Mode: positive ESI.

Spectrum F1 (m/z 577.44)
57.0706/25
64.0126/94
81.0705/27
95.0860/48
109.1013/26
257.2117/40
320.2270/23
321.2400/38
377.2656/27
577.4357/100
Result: Small ions: 109.1013 C8H13+, 95.0860 C7H11+, 81.0705 C6H9+, 57.0706 C4H9+. RT = 8.7 min

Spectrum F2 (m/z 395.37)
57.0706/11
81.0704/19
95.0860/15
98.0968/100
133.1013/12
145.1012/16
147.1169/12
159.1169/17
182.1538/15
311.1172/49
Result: Small ions: 159.1169 C12H15+, 147.1169 C11H15+, 145.1012 C11H13+, 133.1013 C10H13+, 98.0968 C6H12N+, 95.0860 C7H11+, 81.0704 C6H9+, 57.0706 C4H9+. RT = 8.7 min

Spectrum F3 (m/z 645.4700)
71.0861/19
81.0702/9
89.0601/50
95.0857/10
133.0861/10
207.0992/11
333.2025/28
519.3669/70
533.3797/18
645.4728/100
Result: Small ions: 133.0861 C6H13O3+, 95.0857 C7H11+, 89.0601 C4H9O2+, 81.0702 C6H9+, 71.0861 C5H11+. RT = 8.6 min

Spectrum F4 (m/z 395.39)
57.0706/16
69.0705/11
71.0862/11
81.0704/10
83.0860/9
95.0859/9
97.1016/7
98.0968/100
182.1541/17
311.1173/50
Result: Small ions: 98.0968 C6H12N+, 97.1016 C7H13+, 95.0859 C7H11+, 83.0860 C6H11+, 81.0704 C6H9+, 71.0862 C5H11+, 69.0705 C5H9+, 57.0706 C4H9+. RT = 8.5 min

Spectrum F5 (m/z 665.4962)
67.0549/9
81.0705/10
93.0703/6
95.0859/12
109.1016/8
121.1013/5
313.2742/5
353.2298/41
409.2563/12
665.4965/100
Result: Small ions: 121.1013 C9H13+, 109.1016 C8H13+, 95.0859 C7H11+, 93.0703 C7H9+, 81.0705 C6H9+, 67.0549 C5H7+. RT = 8.5 min

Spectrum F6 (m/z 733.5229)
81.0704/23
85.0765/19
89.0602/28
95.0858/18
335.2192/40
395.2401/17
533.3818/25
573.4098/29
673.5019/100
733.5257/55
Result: Small ions: 95.0858 C7H11+, 89.0602 C4H9O2+, 85.0765 C4H9N2+, 81.0704 C6H9+. RT = 8.5 min

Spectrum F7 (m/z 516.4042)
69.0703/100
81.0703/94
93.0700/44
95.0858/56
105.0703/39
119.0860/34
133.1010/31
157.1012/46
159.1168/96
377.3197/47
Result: Small ions: 159.1168 C12H15+, 157.1012 C12H13+, 133.1010 C10H13+, 119.0860 C9H11+, 105.0703 C8H9+, 95.0858 C7H11+, 93.0700 C7H9+, 81.0703 C6H9+, 69.0703 C5H9+. RT = 8.7 min

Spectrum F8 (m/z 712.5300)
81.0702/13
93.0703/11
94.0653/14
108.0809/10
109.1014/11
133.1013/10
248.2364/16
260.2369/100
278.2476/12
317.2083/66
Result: Small ions: 133.1013 C10H13+, 109.1014 C8H13+, 108.0809 C7H10N+, 94.0653 C6H8N+, 93.0703 C7H9+, 81.0702 C6H9+. RT = 8.6 min

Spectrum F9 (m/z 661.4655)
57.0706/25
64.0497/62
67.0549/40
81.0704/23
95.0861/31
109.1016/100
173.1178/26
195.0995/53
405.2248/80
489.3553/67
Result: Small ions: 173.1178 C9H17O3+, 109.1016 C8H13+, 95.0861 C7H11+, 81.0704 C6H9+, 67.0549 C5H7+, 57.0706 C4H9+. RT = 8.7 min

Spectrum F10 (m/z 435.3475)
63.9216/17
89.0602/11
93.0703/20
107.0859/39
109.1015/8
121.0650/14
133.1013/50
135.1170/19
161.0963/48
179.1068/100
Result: Small ions: 135.1170 C10H15+, 133.1013 C10H13+, 121.0650 C8H9O+, 109.1015 C8H13+, 107.0859 C8H11+, 93.0703 C7H9+, 89.0602 C4H9O2+. RT = 8.6 min

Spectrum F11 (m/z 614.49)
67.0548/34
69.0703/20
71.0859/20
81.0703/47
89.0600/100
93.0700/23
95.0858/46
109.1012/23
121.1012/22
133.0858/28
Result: Small ions: 121.1012 C9H13+, 109.1012 C8H13+, 95.0858 C7H11+, 93.0700 C7H9+, 89.0600 C4H9O2+, 81.0703 C6H9+, 71.0859 C5H11+, 69.0703 C5H9+, 67.0548 C5H7+. RT = 8.7 min

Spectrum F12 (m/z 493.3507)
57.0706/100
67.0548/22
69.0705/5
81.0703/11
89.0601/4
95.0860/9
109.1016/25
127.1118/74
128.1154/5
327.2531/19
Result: Small ions: 127.1118 C8H15O+, 109.1016 C8H13+, 95.0860 C7H11+, 81.0703 C6H9+, 69.0705 C5H9+, 67.0548 C5H7+, 57.0706 C4H9+. RT = 8.7 min

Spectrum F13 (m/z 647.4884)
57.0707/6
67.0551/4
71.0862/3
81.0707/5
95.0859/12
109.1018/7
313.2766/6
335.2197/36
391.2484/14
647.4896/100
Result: Small ions: 109.1018 C8H13+, 95.0859 C7H11+, 71.0862 C5H11+. RT = 8.7 min

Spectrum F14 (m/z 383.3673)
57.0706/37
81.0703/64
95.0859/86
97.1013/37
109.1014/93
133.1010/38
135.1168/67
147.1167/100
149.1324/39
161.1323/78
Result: Small ions: 161.1323 C12H17+, 149.1324 C11H17+, 147.1167 C11H15+, 135.1168 C10H15+, 133.1010 C10H13+, 109.1014 C8H13+, 97.1013 C7H13+, 95.0859 C7H11+, 81.0703 C6H9+, 57.0706 C4H9+. RT = 8.6 min

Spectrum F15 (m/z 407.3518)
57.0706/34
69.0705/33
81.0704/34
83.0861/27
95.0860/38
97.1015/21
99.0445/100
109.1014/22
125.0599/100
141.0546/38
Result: Small ions: 141.0546 C7H9O3+, 125.0599 C7H9O2+, 109.1014 C8H13+, 99.0445 C5H7O2+, 97.1015 C7H13+, 95.0860 C7H11+, 83.0861 C6H11+, 81.0704 C6H9+, 69.0705 C5H9+, 57.0706 C4H9+. RT = 8.7 min

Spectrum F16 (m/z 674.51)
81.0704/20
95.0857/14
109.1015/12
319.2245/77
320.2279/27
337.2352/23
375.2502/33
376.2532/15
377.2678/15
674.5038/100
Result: Small ions: 109.1015 C8H13+, 95.0857 C7H11+, 81.0704 C6H9+. RT = 8.5 min

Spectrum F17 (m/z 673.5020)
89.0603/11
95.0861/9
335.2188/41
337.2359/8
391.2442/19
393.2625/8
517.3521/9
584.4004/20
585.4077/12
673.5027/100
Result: Small ions: 95.0861 C7H11+, 89.0603 C4H9O2+. RT = 8.7 min

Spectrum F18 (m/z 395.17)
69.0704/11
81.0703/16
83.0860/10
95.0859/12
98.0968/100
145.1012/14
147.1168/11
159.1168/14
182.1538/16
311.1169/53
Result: Small ions: 159.1168 C12H15+, 147.1168 C11H15+, 145.1012 C11H13+, 98.0968 C6H12N+, 95.0859 C7H11+, 83.0860 C6H11+, 81.0703 C6H9+, 69.0704 C5H9+. RT = 8.7 min

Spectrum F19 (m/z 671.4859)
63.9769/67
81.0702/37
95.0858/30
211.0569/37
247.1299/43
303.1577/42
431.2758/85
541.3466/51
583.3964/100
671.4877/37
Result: Small ions: 95.0858 C7H11+, 81.0702 C6H9+. RT = 8.7 min

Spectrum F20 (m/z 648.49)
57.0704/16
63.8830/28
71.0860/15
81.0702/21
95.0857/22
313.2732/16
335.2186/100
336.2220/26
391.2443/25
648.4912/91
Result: Best ion formula, uncertain: C37H68NaO7+. RT = 8.7 min

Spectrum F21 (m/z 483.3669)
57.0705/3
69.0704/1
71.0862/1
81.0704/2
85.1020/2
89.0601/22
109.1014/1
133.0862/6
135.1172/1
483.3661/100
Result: Small ions: 135.1172 C10H15+, 133.0862 C6H13O3+, 109.1014 C8H13+, 89.0601 C4H9O2+, 85.1020 C6H13+, 81.0704 C6H9+, 71.0862 C5H11+, 69.0704 C5H9+, 57.0705 C4H9+. RT = 8.5 min

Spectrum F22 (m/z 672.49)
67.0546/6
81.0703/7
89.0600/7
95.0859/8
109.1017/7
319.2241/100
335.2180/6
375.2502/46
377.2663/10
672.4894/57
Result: Best ion formula, uncertain: C39H68NaO7+. RT = 8.5 min

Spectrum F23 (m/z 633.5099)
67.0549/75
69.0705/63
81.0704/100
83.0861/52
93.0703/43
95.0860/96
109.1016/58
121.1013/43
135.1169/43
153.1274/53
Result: Small ions: 153.1274 C10H17O+, 135.1169 C10H15+, 121.1013 C9H13+, 109.1016 C8H13+, 95.0860 C7H11+, 93.0703 C7H9+, 83.0861 C6H11+, 81.0704 C6H9+, 69.0705 C5H9+, 67.0549 C5H7+. RT = 8.5 min

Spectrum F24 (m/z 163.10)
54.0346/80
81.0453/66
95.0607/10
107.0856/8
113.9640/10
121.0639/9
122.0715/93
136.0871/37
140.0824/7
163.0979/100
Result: Small ions: 122.0715 C6H8N3+, 107.0856 C8H11+, 95.0607 C5H7N2+, 81.0453 C4H5N2+, 54.0346 C3H4N+. RT = 8.5 min

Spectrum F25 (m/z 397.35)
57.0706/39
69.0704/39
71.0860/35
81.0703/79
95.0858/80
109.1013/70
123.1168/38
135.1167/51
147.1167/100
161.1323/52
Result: Small ions: 161.1323 C12H17+, 147.1167 C11H15+, 135.1167 C10H15+, 123.1168 C9H15+, 109.1013 C8H13+, 95.0858 C7H11+, 81.0703 C6H9+, 71.0860 C5H11+, 69.0704 C5H9+, 57.0706 C4H9+. RT = 8.6 min

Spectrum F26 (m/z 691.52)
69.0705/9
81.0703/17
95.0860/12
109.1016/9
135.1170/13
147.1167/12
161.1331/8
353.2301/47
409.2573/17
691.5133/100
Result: Small ions: 161.1331 C12H17+, 147.1167 C11H15+, 135.1170 C10H15+, 109.1016 C8H13+, 95.0860 C7H11+, 81.0703 C6H9+, 69.0705 C5H9+. RT = 8.5 min

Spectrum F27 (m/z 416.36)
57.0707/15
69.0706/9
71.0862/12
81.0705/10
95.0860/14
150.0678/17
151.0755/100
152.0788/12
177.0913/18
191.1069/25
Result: Small ions: 95.0860 C7H11+, 81.0705 C6H9+, 71.0862 C5H11+, 69.0706 C5H9+. RT = 8.7 min

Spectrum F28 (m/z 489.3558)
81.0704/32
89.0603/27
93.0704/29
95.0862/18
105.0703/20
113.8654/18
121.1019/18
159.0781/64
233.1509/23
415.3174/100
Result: Small ions: 121.1019 C9H13+, 105.0703 C8H9+, 95.0862 C7H11+, 93.0704 C7H9+, 89.0603 C4H9O2+, 81.0704 C6H9+. RT = 8.6 min

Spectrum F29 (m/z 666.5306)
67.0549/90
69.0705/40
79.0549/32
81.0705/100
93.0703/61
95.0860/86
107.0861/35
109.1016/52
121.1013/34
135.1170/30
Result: Small ions: 135.1170 C10H15+, 121.1013 C9H13+, 109.1016 C8H13+, 107.0861 C8H11+, 95.0860 C7H11+, 93.0703 C7H9+, 81.0705 C6H9+, 79.0549 C6H7+, 69.0705 C5H9+, 67.0549 C5H7+. RT = 8.7 min

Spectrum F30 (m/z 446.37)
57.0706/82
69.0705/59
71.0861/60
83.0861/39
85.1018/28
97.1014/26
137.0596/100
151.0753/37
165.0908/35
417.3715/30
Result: Small ions: 97.1014 C7H13+, 85.1018 C6H13+, 83.0861 C6H11+, 71.0861 C5H11+, 69.0705 C5H9+, 57.0706 C4H9+. RT = 8.6 min

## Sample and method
Sample origin: Euphorbiaceae
Mass spectrometer: Q-Exactive Plus
Preparation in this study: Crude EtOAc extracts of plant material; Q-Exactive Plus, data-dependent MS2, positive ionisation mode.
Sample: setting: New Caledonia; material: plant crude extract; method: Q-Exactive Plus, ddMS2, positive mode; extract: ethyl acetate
Dataset: New Caledonian Euphorbiaceae part1
Keywords: euphorbiaceae, new-caledonia
MassIVE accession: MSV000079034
